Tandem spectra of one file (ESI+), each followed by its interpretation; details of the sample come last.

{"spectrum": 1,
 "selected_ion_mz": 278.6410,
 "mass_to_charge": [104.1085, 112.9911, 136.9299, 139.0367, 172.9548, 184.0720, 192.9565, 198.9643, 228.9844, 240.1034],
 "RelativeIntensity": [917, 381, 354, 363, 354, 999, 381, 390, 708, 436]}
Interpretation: No confident match or formula. Elutes at 7.6 min.

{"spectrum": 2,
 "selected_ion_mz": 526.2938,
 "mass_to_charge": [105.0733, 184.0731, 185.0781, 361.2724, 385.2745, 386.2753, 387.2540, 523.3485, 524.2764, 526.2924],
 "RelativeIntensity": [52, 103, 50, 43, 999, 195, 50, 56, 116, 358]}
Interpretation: Ion formula C27H45NO7P+; adduct and structure open. Elutes at 7.8 min.

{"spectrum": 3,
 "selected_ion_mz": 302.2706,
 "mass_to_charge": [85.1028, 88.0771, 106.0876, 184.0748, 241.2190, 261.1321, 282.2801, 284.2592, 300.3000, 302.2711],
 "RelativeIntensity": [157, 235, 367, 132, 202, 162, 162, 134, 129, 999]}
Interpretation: Ranked ion formulas (unconfirmed): C17H36NO3+ (32% of fragment height). If right, neutral C17H35NO3, [M+H]+. Assuming C17H36NO3+: peaks explained: 284.2592 C17H34NO2+, 241.2190 C15H29O2+, 106.0876 C4H12NO2+, 88.0771 C4H10NO+. Elutes at 7.6 min.

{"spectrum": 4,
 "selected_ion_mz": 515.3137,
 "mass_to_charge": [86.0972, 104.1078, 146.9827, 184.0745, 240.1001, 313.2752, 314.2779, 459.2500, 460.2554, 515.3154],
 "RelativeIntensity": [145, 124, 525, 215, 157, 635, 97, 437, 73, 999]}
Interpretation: Fragments with one fitting formula: 104.1078 C5H14NO+, 86.0972 C5H12N+. Commonly read as 104.1078 (choline), though other structures fit. Elutes at 8.1 min.

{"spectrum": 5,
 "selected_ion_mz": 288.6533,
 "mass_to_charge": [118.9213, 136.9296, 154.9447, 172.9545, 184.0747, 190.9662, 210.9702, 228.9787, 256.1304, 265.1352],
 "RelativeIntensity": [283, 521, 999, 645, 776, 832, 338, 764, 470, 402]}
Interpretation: Reads as inorganic or metal-containing ion. Estimated probability 0.65. Elutes at 8.0 min.

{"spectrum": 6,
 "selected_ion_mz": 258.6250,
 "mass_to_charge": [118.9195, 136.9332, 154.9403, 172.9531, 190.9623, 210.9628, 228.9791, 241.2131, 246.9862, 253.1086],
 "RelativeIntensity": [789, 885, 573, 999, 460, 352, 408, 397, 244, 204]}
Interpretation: Reads as inorganic or metal-containing ion. This scan alone may not settle the call. Estimated probability 0.71. Elutes at 7.9 min.

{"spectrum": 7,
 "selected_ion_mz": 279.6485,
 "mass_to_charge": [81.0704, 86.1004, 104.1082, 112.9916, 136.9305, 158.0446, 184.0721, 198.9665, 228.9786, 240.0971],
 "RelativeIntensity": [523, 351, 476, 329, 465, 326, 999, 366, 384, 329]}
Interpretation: Not annotated. Elutes at 8.0 min.

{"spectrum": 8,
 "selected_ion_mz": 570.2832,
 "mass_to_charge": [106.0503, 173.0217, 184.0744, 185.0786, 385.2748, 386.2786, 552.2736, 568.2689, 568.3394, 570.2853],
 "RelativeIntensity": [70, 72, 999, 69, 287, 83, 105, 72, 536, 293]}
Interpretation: A weak lead: LPS 22:6, C28H44NO9P, [M+H]+. Estimated probability 0.67. Elutes at 7.9 min.
Peak assignments: m/z 106.0503 C3H8NO3+; m/z 173.0217 C3H10O6P+; m/z 184.0744 C5H15NO4P+; m/z 552.2736 C28H43NO8P+ (H2O lost); m/z 570.2853 precursor

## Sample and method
Organism or sample type: Mus musculus
Acquired on: maXis
Material: colon
Treatment: saline, Streptococcus
Title: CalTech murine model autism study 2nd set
